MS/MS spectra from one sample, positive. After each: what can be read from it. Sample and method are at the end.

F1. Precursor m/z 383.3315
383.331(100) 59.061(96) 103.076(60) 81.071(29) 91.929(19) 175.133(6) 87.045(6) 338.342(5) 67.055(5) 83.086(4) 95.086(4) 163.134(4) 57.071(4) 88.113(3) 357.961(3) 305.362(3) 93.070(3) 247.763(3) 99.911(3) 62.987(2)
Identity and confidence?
Ion formula C27H43O+; adduct and structure open. A better scan would help confirm this. Some main peaks are unassigned, so the spectrum may be mixed. Eluted at 545 s.

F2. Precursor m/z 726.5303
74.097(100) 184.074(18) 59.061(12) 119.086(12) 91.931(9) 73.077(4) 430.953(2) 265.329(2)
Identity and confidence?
By mass alone: 119.086 C9H11+, 74.097 C4H12N+, 59.061 C2H7N2+. No formula scored well. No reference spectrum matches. Eluted at 545 s.

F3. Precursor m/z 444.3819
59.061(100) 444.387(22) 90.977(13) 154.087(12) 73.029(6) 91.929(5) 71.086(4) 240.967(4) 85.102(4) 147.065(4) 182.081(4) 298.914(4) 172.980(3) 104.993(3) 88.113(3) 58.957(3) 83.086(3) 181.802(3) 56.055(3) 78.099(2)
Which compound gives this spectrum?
By mass alone: 73.029 C3H5O2+, 59.061 C2H7N2+. Ranked ion formulas (unconfirmed): C24H50N3O4+ (62% of fragment height). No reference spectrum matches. Eluted at 545 s.

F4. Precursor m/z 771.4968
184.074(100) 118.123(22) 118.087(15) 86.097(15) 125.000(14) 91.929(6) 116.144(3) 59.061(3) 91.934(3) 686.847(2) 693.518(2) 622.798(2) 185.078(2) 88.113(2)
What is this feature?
By mass alone: 118.123 C6H16NO+, 118.087 C5H12NO2+, 86.097 C5H12N+. No formula scored well. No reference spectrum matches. Eluted at 547 s.

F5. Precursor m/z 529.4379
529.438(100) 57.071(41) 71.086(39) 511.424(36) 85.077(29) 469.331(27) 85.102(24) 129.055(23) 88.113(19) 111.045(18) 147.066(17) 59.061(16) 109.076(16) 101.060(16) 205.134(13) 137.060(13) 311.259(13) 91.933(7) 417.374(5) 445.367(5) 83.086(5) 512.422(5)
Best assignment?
By mass alone: 109.076 C6H9N2+, 88.113 C5H14N+, 85.102 C6H13+, 85.077 C4H9N2+, 83.086 C6H11+, 71.086 C5H11+, 59.061 C2H7N2+, 57.071 C4H9+. No formula scored well. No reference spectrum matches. Eluted at 549 s.

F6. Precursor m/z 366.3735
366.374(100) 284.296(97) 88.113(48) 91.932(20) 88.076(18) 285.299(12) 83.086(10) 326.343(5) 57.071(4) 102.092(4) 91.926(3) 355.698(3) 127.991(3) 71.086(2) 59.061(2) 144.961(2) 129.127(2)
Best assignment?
C24H48NO+; most likely C24H47NO as [M+H]+. No structure assigned. Eluted at 549 s.
Peak formulas, by exact mass: 366.374 C24H48NO+ precursor; 326.343 C21H44NO+ loss of C3H4; 284.296 C18H38NO+ loss of C6H10; 102.092 C5H12NO+; 88.113 C5H14N+; 88.076 C4H10NO+; 83.086 C6H11+; 57.071 C4H9+
Chance of each structure for C24H47NO [M+H]+: N-cyclohexyloctadecanamide, CCCCCCCCCCCCCCCCCC(=O)NC1CCCCC1 (0.30); amylamine-C19:1, CCCCCCCCC=CCCCCCCCCC(=O)NCCCCC (0.04); something else (0.66)

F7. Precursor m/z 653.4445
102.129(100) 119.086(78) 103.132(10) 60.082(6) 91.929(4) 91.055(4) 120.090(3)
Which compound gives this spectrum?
By mass alone: 119.086 C9H11+, 102.129 C6H16N+, 60.082 C3H10N+. No formula scored well. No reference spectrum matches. Eluted at 552 s.

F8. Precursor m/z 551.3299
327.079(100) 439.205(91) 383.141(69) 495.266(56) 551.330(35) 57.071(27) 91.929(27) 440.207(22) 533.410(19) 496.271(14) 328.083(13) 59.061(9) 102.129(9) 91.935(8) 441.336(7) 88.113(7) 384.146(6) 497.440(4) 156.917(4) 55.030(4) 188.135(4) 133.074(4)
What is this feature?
Tentatively bis(2,4-ditert-butylphenyl) phenyl phosphate, CC(C)(C)c1ccc(OP(=O)(Oc2ccccc2)Oc2ccc(C(C)(C)C)cc2C(C)(C)C)c(C(C)(C)C)c1 (C34H47O4P, [M+H]+). Eluted at 552 s.
Peak formulas, by exact mass: 551.330 C34H48O4P+ precursor; 495.266 C30H40O4P+ loss of C4H8; 439.205 C26H32O4P+ loss of C8H16; 383.141 C22H24O4P+ loss of C12H24; 327.079 C18H16O4P+; 57.071 C4H9+
Chance of each structure for C34H47O4P [M+H]+: bis(2,4-ditert-butylphenyl) phenyl phosphate, CC(C)(C)c1ccc(OP(=O)(Oc2ccccc2)Oc2ccc(C(C)(C)C)cc2C(C)(C)C)c(C(C)(C)C)c1 (0.67); something else (0.33)

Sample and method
Organism or sample type: Homo sapiens
Acquired on: Q-Exactive
Preparation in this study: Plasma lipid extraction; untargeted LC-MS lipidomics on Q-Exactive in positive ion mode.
Clinical group: normal control
Method: positive mode LC-MS, Q-Exactive
Material: plasma
Data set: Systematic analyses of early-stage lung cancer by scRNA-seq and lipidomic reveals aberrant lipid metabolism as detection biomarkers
